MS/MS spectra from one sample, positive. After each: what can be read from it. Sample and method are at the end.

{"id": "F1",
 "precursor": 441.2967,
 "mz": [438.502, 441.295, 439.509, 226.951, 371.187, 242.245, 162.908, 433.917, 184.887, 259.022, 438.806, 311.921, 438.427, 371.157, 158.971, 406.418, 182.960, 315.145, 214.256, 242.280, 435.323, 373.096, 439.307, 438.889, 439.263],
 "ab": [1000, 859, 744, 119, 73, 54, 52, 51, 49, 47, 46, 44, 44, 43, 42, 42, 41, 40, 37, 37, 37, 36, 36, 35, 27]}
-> Ion formula probably C26H42NaO4+. This scan alone may not settle the call. Much of the strong signal is not assigned to this ion. Elutes at 11.8 min.

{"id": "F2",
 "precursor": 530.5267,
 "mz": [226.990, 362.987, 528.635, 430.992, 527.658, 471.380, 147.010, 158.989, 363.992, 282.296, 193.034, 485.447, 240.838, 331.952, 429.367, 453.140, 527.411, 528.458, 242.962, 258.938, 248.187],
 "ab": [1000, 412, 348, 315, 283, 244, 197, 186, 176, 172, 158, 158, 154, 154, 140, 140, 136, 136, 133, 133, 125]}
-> Ion formula probably C34H69NNaO+. This ion alone may not settle the call. Elutes at 12.1 min.

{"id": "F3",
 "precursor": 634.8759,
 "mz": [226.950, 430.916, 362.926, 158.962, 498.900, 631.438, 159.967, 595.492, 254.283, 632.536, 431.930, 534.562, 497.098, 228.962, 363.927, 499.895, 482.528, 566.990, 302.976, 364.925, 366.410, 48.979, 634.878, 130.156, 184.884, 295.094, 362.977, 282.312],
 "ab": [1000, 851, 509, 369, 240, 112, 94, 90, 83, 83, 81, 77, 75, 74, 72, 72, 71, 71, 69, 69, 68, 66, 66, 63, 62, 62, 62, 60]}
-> Reads as inorganic or metal-containing ion. Estimated probability 0.80. Elutes at 12.3 min.

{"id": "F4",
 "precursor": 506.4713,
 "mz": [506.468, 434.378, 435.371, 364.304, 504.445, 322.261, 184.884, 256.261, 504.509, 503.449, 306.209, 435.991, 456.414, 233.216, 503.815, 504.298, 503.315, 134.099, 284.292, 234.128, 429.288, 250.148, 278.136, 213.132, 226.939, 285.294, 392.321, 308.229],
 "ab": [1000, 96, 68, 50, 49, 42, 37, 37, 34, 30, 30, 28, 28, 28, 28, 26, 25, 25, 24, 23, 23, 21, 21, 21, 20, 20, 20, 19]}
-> Ion formula probably C36H60N+. Elutes at 12.3 min.

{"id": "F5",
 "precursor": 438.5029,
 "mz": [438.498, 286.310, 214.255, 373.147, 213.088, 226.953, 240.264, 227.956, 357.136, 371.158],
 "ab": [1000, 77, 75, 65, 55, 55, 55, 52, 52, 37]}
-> Ion formula probably C30H64N+. This scan alone may not settle the call. Elutes at 12.0 min.

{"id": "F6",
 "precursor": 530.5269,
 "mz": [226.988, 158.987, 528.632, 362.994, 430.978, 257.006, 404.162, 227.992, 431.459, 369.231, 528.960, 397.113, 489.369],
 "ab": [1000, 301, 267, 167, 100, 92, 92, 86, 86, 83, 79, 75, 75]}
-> Ion formula probably C34H69NNaO+. This ion alone may not settle the call. Much of the strong signal is not assigned to this ion. Elutes at 12.1 min.

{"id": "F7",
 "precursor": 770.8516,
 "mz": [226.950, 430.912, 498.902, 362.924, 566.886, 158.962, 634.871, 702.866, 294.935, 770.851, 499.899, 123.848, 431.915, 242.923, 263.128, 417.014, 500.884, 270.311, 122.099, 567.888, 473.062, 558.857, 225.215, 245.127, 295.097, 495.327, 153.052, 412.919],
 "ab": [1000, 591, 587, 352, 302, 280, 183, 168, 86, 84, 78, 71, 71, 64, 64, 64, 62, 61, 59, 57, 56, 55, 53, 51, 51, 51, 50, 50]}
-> Reads as salt cluster ion (C11H7O18F6Na10+). Estimated probability 0.90. Elutes at 11.9 min.

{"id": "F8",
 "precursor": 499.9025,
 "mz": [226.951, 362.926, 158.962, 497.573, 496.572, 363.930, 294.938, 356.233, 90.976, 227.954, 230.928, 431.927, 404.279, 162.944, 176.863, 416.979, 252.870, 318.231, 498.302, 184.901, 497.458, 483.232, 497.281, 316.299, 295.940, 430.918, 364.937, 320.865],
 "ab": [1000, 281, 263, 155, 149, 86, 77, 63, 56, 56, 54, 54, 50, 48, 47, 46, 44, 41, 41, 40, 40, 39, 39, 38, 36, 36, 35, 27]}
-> Reads as inorganic or metal-containing ion. Estimated probability 0.80. Elutes at 11.8 min.

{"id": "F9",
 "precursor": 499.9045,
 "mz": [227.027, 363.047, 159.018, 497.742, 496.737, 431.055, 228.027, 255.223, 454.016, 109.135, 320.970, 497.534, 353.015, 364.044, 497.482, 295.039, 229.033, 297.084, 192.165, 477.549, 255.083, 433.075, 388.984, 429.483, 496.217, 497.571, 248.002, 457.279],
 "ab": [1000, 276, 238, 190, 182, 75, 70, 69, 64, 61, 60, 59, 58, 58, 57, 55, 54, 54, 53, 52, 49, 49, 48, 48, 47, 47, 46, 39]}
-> Reads as inorganic or metal-containing ion. This scan alone may not settle the call. Estimated probability 0.64. Elutes at 12.2 min.

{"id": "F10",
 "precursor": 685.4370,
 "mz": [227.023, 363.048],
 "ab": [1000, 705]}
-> Ion formula probably C42H63NaO4P+. This ion alone may not settle the call. Estimated probability 0.89. Elutes at 12.4 min.

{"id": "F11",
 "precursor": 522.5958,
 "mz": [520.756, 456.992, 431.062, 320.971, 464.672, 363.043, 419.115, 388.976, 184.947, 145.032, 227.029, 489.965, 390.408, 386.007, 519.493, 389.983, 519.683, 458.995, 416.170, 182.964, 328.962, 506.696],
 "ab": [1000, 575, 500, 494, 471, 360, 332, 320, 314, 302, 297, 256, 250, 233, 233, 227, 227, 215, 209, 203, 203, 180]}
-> Ion formula probably C36H76N+. This scan alone may not settle the call. Elutes at 12.4 min.

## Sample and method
Organism or sample type: Cyanobacteria
Instrument: maXis
Preparation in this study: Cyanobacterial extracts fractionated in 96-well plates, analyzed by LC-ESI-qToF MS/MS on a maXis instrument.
Run details: method: LC-ESI-qToF MS/MS, maXis
Study: Cyanobacteria
